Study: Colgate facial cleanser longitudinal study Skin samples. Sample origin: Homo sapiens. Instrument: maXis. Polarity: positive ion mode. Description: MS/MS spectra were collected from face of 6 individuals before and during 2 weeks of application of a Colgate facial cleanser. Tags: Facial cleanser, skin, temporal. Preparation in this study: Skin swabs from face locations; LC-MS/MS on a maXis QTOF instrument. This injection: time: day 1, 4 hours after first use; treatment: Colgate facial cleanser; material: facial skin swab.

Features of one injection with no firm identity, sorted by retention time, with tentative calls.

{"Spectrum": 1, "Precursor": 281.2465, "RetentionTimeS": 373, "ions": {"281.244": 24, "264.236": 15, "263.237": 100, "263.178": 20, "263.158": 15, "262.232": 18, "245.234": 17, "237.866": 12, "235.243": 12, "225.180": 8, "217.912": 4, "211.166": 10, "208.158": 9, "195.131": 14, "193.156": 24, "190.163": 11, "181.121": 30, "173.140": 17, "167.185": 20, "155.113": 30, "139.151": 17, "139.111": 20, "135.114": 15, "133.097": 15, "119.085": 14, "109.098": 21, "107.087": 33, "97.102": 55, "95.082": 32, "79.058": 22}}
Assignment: Tentatively the lipid FA 18:2 (C18H32O2, [M+H]+). Some main peaks are unassigned, so the spectrum may be mixed.

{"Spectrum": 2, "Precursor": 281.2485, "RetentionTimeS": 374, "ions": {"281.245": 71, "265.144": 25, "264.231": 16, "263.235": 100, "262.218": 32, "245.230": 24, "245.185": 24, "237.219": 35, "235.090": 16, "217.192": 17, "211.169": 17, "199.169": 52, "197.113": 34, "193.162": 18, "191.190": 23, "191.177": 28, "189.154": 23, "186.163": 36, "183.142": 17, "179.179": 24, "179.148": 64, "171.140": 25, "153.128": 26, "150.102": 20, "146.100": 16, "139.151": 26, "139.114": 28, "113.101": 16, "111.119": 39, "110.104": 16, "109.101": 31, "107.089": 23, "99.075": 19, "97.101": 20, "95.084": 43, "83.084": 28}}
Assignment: Fragments with one fitting formula: 109.101 C8H13+, 97.101 C7H13+, 83.084 C6H11+.

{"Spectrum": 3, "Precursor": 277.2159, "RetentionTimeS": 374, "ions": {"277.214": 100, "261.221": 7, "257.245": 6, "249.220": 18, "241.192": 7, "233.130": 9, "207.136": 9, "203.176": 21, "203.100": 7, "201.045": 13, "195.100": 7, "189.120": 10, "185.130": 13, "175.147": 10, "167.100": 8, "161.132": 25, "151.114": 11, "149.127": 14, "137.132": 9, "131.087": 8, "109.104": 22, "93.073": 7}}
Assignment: Ion formula probably C16H30NaO2+. Another ion of the same compound would help confirm this.

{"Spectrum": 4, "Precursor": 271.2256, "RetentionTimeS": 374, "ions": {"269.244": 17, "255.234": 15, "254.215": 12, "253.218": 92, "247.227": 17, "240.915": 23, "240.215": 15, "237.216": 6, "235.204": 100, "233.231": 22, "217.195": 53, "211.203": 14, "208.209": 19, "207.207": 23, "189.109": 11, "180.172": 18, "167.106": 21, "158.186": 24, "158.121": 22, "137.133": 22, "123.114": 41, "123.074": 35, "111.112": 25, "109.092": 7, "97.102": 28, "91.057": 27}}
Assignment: Losses from the precursor: 2 H2O to 235.204, 3 H2O to 217.195. Formula candidates: C16H31O3+ (38% of fragment height). Assuming C16H31O3+: main product ions: 253.218 C16H29O2+, 235.204 C16H27O+, 217.195 C16H25+, 137.133 C10H17+, 97.102 C7H13+.

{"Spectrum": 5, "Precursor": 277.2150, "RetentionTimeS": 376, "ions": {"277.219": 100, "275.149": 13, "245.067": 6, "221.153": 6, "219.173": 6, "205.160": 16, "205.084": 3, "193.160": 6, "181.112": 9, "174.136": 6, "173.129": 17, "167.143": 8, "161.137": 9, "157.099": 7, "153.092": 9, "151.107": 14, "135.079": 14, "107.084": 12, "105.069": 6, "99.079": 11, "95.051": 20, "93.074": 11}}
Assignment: Losses from the precursor: C4H8 to 221.153.

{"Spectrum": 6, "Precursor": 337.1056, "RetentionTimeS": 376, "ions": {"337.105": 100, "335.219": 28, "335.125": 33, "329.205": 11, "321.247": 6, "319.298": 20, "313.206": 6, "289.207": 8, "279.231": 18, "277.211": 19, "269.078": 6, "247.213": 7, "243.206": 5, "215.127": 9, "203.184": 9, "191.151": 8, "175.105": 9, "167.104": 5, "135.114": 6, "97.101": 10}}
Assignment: Ion formula probably C18H18NaO5+. Another ion of the same compound would help confirm this.

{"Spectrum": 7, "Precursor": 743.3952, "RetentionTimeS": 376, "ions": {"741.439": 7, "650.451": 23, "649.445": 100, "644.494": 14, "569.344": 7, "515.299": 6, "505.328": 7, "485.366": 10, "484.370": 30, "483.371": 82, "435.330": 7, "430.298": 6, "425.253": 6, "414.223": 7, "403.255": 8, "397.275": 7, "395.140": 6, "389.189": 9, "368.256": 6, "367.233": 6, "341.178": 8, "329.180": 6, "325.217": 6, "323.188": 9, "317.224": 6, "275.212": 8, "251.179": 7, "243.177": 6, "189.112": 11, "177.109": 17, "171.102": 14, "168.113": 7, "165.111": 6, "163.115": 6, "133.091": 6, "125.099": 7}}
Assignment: Ion formula probably C34H64O15P+. Some main peaks are unassigned, so the spectrum may be mixed.

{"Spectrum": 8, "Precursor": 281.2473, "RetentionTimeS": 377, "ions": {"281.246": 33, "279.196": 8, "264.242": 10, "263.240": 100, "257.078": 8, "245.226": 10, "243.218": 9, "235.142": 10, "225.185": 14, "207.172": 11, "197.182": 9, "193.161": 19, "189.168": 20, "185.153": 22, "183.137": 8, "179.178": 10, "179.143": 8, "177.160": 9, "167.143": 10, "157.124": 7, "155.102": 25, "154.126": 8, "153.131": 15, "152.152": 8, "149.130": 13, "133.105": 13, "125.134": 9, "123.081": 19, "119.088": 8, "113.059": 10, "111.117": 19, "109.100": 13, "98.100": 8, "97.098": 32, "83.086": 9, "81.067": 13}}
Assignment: Ion formula C18H33O2+; adduct and structure open. A better scan would help confirm this.

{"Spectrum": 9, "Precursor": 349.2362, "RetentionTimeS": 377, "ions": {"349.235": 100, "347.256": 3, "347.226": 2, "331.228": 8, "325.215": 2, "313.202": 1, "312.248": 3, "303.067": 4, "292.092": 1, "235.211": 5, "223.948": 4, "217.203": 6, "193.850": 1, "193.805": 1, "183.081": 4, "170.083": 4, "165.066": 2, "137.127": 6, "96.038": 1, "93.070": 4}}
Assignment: Ion formula probably C21H33O4+.

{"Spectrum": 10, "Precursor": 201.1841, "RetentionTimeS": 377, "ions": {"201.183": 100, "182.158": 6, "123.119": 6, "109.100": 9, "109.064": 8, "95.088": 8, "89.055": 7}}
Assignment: Ion formula probably C12H25O2+.

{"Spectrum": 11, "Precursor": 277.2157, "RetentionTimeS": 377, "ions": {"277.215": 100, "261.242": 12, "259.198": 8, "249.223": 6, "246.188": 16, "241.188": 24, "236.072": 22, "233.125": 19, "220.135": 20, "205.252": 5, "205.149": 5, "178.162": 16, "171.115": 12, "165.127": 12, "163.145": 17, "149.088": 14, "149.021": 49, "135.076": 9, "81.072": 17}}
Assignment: Ion formula C18H29O2+; adduct and structure open. A better scan would help confirm this. Some main peaks are unassigned, so the spectrum may be mixed.

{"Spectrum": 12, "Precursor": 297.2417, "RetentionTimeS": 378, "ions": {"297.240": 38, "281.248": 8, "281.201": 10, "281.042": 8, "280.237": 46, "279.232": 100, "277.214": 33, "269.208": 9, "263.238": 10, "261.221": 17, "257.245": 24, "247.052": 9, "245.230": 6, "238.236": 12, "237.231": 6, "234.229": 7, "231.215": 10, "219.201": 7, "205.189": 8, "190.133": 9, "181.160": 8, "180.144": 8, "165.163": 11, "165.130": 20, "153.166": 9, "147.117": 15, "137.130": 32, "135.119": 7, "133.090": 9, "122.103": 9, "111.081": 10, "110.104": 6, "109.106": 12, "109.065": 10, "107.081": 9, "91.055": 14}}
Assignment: Ion formula C18H33O3+; adduct and structure open.

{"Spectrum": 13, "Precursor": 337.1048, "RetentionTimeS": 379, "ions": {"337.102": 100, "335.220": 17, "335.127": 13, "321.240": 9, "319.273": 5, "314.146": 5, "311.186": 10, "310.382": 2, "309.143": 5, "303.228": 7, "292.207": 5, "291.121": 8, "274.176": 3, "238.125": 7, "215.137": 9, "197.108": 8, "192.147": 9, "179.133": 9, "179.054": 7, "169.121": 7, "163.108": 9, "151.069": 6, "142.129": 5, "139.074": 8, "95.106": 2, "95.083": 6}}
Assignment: Ion formula probably C18H18NaO5+. Another ion of the same compound would help confirm this.

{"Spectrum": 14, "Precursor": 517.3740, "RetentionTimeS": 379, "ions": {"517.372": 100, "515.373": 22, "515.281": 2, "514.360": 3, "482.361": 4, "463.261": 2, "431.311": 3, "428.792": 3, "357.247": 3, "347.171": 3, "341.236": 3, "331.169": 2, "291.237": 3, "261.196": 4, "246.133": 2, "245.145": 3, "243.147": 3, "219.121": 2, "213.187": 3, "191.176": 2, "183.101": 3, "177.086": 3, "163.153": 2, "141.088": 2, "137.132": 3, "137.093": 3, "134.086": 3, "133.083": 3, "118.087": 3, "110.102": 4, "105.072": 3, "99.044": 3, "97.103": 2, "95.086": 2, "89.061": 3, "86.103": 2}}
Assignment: Ion formula probably C26H54NaO8+. Another ion of the same compound would help confirm this.

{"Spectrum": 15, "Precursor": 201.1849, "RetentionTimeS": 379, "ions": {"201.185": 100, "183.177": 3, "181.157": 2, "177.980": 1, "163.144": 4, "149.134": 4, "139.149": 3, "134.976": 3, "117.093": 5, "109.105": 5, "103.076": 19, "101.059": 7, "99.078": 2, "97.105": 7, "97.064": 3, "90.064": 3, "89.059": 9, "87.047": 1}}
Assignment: Tentatively Dodecanoic acid, CCCCCCCCCCCC(=O)O or a related isomer (C12H24O2, [M+H]+). A better scan would help confirm this. Estimated probability 0.51.
Possible structures for C12H24O2 [M+H]+ (probability): Dodecanoic acid, CCCCCCCCCCCC(=O)O, p=0.51; Methyl undecanoate, CCCCCCCCCCC(=O)OC, p=0.03; something else, p=0.46
Annotated peaks: m/z 97.064 C6H9O+; m/z 101.059 C5H9O2+; m/z 103.076 C5H11O2+ (C7H14 lost); m/z 139.149 C10H19+ (C2H6O2 lost); m/z 149.134 C11H17+ (CH8O2 lost); m/z 201.185 C12H25O2+ precursor

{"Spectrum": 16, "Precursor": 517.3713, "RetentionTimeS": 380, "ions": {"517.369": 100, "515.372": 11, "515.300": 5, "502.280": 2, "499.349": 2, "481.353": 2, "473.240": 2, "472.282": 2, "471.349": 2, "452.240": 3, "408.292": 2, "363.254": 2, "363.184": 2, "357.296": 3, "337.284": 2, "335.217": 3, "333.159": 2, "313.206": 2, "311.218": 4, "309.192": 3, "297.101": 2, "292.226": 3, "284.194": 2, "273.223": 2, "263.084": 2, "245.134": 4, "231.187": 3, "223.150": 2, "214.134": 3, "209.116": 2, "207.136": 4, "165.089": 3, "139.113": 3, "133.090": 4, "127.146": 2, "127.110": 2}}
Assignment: Ion formula probably C26H54NaO8+. Another ion of the same compound would help confirm this.
